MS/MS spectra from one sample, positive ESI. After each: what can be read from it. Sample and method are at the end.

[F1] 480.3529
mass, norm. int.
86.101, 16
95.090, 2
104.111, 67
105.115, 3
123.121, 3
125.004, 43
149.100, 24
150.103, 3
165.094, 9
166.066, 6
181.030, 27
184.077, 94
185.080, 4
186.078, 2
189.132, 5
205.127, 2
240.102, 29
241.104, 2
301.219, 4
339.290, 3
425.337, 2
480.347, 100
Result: Likely formula C24H50NO6P ([M+H]+, ion C24H51NO6P+). Elutes at 6.8 min.

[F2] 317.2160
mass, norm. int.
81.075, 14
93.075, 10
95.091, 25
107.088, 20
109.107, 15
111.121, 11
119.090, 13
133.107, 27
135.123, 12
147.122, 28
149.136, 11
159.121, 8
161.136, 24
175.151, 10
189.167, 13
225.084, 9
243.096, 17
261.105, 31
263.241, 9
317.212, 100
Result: Tentative composition C20H29O3+. Some main peaks are unassigned, so the spectrum may be mixed. Elutes at 6.9 min.

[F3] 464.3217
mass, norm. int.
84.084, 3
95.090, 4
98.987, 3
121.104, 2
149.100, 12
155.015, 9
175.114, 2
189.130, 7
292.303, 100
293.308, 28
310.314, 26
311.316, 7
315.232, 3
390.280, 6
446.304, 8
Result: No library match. Ranked ion formulas (unconfirmed): C30H42NO3+, score 0.09. Elutes at 6.9 min.

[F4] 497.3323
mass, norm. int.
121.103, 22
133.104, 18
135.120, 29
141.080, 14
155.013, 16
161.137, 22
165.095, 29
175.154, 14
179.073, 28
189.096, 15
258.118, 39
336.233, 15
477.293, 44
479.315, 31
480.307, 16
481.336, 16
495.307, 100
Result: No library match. No formula scored well. Precursor loses NH3 to 480.307. Elutes at 7.0 min.

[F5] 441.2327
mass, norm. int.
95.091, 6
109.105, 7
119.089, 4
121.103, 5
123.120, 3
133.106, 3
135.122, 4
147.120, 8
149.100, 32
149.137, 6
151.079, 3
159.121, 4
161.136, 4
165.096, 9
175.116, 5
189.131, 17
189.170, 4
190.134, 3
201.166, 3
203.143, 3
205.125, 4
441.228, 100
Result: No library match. Ranked ion formulas (unconfirmed): C23H37O6S+, score 0.24. Elutes at 7.0 min.

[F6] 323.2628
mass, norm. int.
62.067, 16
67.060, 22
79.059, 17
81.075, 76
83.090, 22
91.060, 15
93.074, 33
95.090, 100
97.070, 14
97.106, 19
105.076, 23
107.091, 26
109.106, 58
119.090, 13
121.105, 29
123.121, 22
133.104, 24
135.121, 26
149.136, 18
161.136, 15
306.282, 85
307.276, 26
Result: Tentative composition C20H35O3+. This scan alone may not settle the call. Some main peaks are unassigned, so the spectrum may be mixed. Elutes at 7.3 min.

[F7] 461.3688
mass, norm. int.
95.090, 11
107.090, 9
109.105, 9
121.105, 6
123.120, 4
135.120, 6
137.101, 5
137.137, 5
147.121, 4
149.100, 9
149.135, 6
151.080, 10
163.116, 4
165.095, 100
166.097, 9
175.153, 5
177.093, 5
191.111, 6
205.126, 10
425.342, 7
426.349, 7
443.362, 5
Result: Tentative composition C29H49O4+. This scan alone may not settle the call. Some main peaks are unassigned, so the spectrum may be mixed. Elutes at 7.4 min.

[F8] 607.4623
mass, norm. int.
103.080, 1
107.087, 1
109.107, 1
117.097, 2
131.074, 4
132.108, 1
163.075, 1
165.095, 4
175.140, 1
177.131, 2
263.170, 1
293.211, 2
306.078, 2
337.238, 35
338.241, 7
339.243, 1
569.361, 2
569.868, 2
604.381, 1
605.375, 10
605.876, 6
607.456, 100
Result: Tentative composition C34H64NaO7+. Elutes at 7.5 min.

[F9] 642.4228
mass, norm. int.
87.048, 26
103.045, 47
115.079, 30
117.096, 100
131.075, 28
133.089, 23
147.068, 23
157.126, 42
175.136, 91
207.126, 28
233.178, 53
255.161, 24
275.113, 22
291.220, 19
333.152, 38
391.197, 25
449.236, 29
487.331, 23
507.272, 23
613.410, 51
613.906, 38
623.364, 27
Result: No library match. No formula scored well. Elutes at 7.5 min.

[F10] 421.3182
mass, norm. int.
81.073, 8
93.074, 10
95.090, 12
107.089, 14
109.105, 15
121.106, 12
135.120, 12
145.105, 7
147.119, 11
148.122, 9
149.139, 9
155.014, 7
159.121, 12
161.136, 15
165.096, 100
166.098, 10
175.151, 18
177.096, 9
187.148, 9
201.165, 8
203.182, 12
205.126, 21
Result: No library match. No formula scored well. Elutes at 7.7 min.

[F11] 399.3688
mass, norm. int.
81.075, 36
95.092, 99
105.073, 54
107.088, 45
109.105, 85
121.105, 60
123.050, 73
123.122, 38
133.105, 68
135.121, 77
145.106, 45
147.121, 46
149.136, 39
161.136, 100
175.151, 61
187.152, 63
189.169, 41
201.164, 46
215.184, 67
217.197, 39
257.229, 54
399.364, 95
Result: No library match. No formula scored well. Elutes at 7.7 min.

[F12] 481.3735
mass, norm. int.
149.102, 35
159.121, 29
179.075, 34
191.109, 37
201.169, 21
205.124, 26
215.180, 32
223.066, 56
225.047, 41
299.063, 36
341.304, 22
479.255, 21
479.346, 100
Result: Likely siloxane background ion. This scan alone may not settle the call. Estimated probability 0.93. Elutes at 7.9 min.

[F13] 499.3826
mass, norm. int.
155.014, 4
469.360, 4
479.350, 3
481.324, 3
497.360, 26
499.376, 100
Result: Tentative composition C30H52NaO4+. This scan alone may not settle the call. Elutes at 7.9 min.

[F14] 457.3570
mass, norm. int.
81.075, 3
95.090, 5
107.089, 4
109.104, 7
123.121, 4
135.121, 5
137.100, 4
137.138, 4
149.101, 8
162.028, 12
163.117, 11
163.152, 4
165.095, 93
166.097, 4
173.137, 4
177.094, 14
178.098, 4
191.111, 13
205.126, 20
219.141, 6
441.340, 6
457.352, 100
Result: Tentative composition C26H49O6+. This scan alone may not settle the call. Some main peaks are unassigned, so the spectrum may be mixed. Elutes at 8.1 min.

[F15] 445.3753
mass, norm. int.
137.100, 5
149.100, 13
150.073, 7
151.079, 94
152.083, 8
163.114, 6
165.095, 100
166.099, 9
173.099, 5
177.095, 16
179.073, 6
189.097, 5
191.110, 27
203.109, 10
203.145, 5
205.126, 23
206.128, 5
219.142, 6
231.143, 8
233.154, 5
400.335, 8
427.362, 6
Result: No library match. Ranked ion formulas (unconfirmed): C26H53O3S+, score 0.20. Elutes at 8.5 min.

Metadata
Source: Mus musculus
MS platform: impact
Preparation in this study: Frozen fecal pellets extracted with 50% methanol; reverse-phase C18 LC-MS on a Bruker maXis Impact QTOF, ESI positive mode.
Health: healthy
Infection phase: post
Latitude and longitude as deposited: 32.84 N, 117.26 W
Material: feces
Time: day 64 post-infection
Treatment: uninfected control
Method: LC-MS C18 positive ESI, maXis Impact
Extract: 50% methanol
